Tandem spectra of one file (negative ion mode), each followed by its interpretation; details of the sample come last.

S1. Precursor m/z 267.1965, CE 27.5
57.0345 = 9.8 = C3H5O-, 59.0138 = 38.8 = C2H3O2-, 169.1598 = 100.0 = C11H21O- loss of C5H6O2, 195.1752 = 11.5 = C13H23O- loss of C3H4O2, 223.2069 = 7.3 = C15H27O- loss of CO2, 267.1967 = 44.7 = C16H27O3- precursor
Assignment: Likely formula C16H28O3 ([M-H]-, ion C16H27O3-). Class: Fatty Acyls. Estimated probability 0.99.

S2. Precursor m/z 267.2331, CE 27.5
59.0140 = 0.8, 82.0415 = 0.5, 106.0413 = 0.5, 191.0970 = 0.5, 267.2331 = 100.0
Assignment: Best ion formula, uncertain: C17H31O2-.

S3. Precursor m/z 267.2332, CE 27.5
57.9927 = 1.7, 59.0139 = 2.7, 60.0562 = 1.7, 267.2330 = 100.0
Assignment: Best ion formula, uncertain: C17H31O2-.

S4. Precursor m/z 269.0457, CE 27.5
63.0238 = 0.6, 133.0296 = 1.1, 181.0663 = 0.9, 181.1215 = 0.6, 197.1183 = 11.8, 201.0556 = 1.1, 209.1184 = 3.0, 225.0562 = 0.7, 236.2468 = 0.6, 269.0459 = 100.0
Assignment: Likely formula C15H10O5 ([M-H]-, ion C15H9O5-).

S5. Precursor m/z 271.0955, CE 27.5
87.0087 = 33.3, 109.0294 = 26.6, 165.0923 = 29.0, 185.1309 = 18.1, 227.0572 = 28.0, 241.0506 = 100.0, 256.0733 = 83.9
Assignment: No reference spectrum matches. Formula: undetermined. Low-mass fragments fit 109.0294 C6H5O2-, 87.0087 C3H3O3-.

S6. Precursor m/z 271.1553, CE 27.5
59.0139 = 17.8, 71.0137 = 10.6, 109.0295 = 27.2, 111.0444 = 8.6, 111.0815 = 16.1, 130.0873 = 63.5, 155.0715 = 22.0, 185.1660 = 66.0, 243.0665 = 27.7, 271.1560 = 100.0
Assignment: Best ion formula, uncertain: C14H23O5-.

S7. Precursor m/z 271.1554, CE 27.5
58.0061 = 6.7, 59.0138 = 10.9 = C2H3O2-, 97.0660 = 9.0 = C6H9O-, 111.0815 = 34.3 = C7H11O-, 113.0609 = 7.5 = C6H9O2-, 135.0818 = 8.5 = C9H11O-, 139.0765 = 11.0 = C8H11O2-, 141.0562 = 7.0 = C7H9O3-, 155.0716 = 18.4 = C8H11O3-, 271.1553 = 100.0 = C14H23O5- precursor
Assignment: Tentatively the lipid FA 14:2;O3 (C14H24O5, [M-H]-). Estimated probability 0.53.

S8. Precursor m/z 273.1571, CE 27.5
58.0409 = 3.0, 74.0359 = 37.8, 88.0403 = 4.4 = C3H6NO2-, 98.0248 = 4.2 = C4H4NO2-, 99.0087 = 11.5 = C4H3O3-, 118.0509 = 100.0 = C4H8NO3-, 133.0615 = 6.1 = C4H9N2O3-, 140.0829 = 6.6 = C6H10N3O-, 175.0836 = 93.0 = C5H11N4O3- loss of C6H10O, 273.1597 = 4.5 = C11H21N4O4- precursor
Assignment: Likely formula C11H22N4O4 ([M-H]-, ion C11H21N4O4-). Estimated probability 0.77.

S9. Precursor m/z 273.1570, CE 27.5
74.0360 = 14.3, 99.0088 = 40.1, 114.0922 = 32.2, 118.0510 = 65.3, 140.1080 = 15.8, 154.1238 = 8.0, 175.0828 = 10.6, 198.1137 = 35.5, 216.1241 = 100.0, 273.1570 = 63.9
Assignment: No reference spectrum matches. Ranked ion formulas (unconfirmed): C11H21N4O4- (93% of fragment height). The first would be C11H22N4O4 as [M-H]-. Assuming C11H21N4O4-: main product ions: 216.1241 C10H18NO4-, 198.1137 C10H16NO3-, 154.1238 C9H16NO-, 140.1080 C8H14NO-, 118.0510 C4H8NO3-, 114.0922 C6H12NO-, 99.0088 C4H3O3-.

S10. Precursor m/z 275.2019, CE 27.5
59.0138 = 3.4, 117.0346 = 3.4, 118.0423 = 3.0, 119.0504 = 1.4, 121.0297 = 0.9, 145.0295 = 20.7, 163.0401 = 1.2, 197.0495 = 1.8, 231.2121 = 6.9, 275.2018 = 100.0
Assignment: Ion formula C18H27O2-; adduct and structure open.

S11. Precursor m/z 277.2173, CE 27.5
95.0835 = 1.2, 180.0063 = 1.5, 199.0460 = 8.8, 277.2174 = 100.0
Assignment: Ion formula C18H29O2-; adduct and structure open.

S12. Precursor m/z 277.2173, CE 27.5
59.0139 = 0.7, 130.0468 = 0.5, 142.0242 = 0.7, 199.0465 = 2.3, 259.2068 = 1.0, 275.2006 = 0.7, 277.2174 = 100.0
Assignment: Ion formula C18H29O2-; adduct and structure open.

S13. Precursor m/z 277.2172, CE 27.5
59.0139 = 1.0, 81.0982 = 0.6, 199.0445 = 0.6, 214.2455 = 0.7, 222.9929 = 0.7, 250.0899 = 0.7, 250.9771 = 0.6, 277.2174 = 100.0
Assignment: Ion formula C18H29O2-; adduct and structure open.

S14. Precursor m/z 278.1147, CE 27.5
71.0249 = 21.6 = C2H3N2O-, 98.0246 = 14.1 = C4H4NO2-, 113.0356 = 27.5 = C4H5N2O2-, 118.0661 = 18.8 = C8H8N-, 130.0622 = 15.7 = C4H8N3O2-, 147.0452 = 29.6 = C9H7O2-, 164.0718 = 100.0 = C9H10NO2-, 175.0877 = 37.8 = C10H11N2O-, 261.0881 = 26.3 = C13H13N2O4- loss of NH3, 278.1146 = 79.3 = C13H16N3O4- precursor
Assignment: Likely asparaginyl-phenylalanine, NC(=O)CC(N)C(=O)NC(Cc1ccccc1)C(=O)O or a close isomer (C13H17N3O4, [M-H]-). Class: Carboxylic acids and derivatives. Estimated probability 0.87.
Possible structures for C13H17N3O4 [M-H]- (probability): asparaginyl-phenylalanine, NC(=O)CC(N)C(=O)NC(Cc1ccccc1)C(=O)O 0.87 | not listed 0.13

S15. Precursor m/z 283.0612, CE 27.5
268.0378 = 100.0 = C15H8O5-•, 283.0613 = 89.4 = C16H11O5- precursor
Assignment: Tentatively Acacetin, COc1ccc(-c2cc(=O)c3c(O)cc(O)cc3o2)cc1 or a related isomer (C16H12O5, [M-H]-). Estimated probability 0.53.
Possible structures for C16H12O5 [M-H]- (probability): Genkwanin, COc1cc(O)c2c(=O)cc(-c3ccc(O)cc3)oc2c1 0.30 | Acacetin, COc1ccc(-c2cc(=O)c3c(O)cc(O)cc3o2)cc1 0.08 | biochanin A, COc1ccc(-c2coc3cc(O)cc(O)c3c2=O)cc1 0.06 | Prunetin, COc1cc(O)c2c(=O)c(-c3ccc(O)cc3)coc2c1 0.06 | not listed 0.50

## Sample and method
Species named by the depositors: Astragalus membranaceus
Mass spectrometer: Q Exactive
Study: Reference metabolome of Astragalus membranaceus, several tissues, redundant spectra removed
